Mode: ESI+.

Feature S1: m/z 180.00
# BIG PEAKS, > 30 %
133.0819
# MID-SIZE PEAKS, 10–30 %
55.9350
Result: Reads as inorganic or metal-containing ion. A better scan would help confirm this. Estimated probability 0.78. RT 8.1 min.

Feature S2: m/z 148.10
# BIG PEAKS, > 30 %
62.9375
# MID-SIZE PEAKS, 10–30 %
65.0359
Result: Reads as inorganic or metal-containing ion. A better scan would help confirm this. Estimated probability 0.78. RT 8.1 min.

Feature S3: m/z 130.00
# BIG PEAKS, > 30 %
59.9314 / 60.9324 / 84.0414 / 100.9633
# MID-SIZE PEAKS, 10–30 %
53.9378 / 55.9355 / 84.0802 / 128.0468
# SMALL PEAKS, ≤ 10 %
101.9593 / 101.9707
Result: Reads as inorganic or metal-containing ion. Estimated probability 0.80. RT 8.1 min.

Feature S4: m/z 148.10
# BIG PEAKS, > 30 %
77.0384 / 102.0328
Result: Reads as inorganic or metal-containing ion. A better scan would help confirm this. Estimated probability 0.78. RT 8.2 min.

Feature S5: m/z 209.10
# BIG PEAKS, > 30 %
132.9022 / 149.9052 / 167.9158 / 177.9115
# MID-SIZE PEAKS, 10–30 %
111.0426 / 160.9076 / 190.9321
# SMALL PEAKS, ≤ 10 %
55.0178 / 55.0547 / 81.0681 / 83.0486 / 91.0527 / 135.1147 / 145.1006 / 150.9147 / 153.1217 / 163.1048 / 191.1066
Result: Reads as inorganic or metal-containing ion. Estimated probability 0.80. RT 8.2 min.

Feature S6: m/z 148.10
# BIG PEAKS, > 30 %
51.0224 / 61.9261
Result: Reads as inorganic or metal-containing ion. A better scan would help confirm this. Estimated probability 0.77. RT 8.2 min.

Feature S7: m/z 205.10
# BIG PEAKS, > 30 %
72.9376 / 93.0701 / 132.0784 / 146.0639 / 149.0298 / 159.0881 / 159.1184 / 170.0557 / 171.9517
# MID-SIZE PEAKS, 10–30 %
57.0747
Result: No formula scored well. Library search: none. RT 8.2 min.

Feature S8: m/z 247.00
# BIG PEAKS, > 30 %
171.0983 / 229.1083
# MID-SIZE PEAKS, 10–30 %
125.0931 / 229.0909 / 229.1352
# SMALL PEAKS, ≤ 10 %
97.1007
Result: Reads as inorganic or metal-containing ion. A better scan would help confirm this. Estimated probability 0.78. RT 8.3 min.

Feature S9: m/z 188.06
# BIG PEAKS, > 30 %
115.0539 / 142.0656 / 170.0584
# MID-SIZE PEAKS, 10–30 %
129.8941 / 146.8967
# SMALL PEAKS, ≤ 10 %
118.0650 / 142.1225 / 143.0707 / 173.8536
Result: Reads as inorganic or metal-containing ion. A better scan would help confirm this. Estimated probability 0.78. RT 8.3 min.

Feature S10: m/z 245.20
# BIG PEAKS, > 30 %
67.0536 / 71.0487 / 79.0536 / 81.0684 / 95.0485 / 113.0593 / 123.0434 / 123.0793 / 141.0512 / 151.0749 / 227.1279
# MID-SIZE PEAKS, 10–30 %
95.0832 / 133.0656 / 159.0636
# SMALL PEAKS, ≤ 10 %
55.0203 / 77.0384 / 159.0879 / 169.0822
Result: Reads as inorganic or metal-containing ion. A better scan would help confirm this. Estimated probability 0.78. RT 8.4 min.

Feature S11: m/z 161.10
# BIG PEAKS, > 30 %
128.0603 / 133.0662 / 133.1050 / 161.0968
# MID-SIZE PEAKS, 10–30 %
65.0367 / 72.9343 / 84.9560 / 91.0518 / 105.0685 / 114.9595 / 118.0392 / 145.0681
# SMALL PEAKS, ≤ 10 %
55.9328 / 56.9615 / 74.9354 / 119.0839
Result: Reads as inorganic or metal-containing ion. A better scan would help confirm this. Estimated probability 0.78. RT 8.4 min.

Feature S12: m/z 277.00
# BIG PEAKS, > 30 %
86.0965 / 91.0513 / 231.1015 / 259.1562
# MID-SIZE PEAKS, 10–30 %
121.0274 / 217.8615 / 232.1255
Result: Reads as inorganic or metal-containing ion. A better scan would help confirm this. Estimated probability 0.78. RT 8.4 min.

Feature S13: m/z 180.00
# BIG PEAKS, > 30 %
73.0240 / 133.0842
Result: Reads as inorganic or metal-containing ion. A better scan would help confirm this. Estimated probability 0.78. RT 8.4 min.

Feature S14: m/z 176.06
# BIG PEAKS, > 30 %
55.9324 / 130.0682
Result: Reads as inorganic or metal-containing ion. A better scan would help confirm this. Estimated probability 0.78. RT 8.5 min.

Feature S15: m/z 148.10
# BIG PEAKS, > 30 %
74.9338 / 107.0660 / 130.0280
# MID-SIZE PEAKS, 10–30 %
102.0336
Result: Reads as inorganic or metal-containing ion. A better scan would help confirm this. Estimated probability 0.78. RT 8.5 min.

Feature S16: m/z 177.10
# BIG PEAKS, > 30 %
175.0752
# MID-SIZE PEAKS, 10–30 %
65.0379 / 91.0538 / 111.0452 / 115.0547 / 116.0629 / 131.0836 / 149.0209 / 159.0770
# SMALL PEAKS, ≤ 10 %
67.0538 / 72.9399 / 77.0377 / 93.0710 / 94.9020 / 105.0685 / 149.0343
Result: Reads as inorganic or metal-containing ion. A better scan would help confirm this. Estimated probability 0.78. RT 8.5 min.

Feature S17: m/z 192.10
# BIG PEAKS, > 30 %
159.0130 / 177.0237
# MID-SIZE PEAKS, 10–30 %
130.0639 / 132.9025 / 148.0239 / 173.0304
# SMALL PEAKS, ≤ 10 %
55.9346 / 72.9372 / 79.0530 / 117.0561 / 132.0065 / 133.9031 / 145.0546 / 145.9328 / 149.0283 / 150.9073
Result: Reads as inorganic or metal-containing ion. A better scan would help confirm this. Estimated probability 0.78. The spectrum may be mixed. RT 8.5 min.

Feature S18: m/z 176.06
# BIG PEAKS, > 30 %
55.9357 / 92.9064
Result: Reads as inorganic or metal-containing ion. A better scan would help confirm this. Estimated probability 0.78. RT 8.6 min.

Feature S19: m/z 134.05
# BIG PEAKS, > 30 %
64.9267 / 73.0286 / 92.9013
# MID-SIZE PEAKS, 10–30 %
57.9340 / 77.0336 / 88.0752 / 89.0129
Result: Reads as inorganic or metal-containing ion. A better scan would help confirm this. Estimated probability 0.78. RT 8.6 min.

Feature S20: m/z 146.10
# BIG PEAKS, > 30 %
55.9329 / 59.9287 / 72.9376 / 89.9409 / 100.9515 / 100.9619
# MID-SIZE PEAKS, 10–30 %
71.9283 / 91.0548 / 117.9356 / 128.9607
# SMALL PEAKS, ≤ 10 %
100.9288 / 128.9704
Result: Reads as inorganic or metal-containing ion. Estimated probability 0.80. RT 8.6 min.

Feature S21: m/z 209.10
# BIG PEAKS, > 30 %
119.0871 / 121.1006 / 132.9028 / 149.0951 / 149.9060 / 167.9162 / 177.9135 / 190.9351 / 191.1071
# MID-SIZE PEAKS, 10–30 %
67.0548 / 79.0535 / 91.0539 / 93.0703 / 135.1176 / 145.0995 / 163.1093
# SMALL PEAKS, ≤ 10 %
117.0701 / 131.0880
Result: Reads as inorganic or metal-containing ion. A better scan would help confirm this. Estimated probability 0.78. RT 8.6 min.

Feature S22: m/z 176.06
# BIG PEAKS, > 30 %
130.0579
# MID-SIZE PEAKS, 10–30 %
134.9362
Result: Reads as inorganic or metal-containing ion. A better scan would help confirm this. Estimated probability 0.78. RT 8.6 min.

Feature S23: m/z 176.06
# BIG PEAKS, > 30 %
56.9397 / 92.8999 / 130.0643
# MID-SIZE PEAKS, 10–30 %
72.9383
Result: Reads as inorganic or metal-containing ion. A better scan would help confirm this. Estimated probability 0.78. RT 8.7 min.

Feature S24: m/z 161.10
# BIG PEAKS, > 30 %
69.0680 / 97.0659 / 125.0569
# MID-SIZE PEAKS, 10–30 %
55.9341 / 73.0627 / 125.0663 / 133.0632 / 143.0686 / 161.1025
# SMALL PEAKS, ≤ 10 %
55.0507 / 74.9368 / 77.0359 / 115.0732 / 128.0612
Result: Reads as inorganic or metal-containing ion. A better scan would help confirm this. Estimated probability 0.78. RT 8.7 min.

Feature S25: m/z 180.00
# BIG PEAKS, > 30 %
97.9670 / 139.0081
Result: Reads as inorganic or metal-containing ion. A better scan would help confirm this. Estimated probability 0.78. RT 8.8 min.

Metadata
Sample origin: Mus musculus
Mass spectrometer: ABI Sciex 5600 TripleTOF
Material: serum
Genotype: wild type
Treatment: none (chow diet)
Sample: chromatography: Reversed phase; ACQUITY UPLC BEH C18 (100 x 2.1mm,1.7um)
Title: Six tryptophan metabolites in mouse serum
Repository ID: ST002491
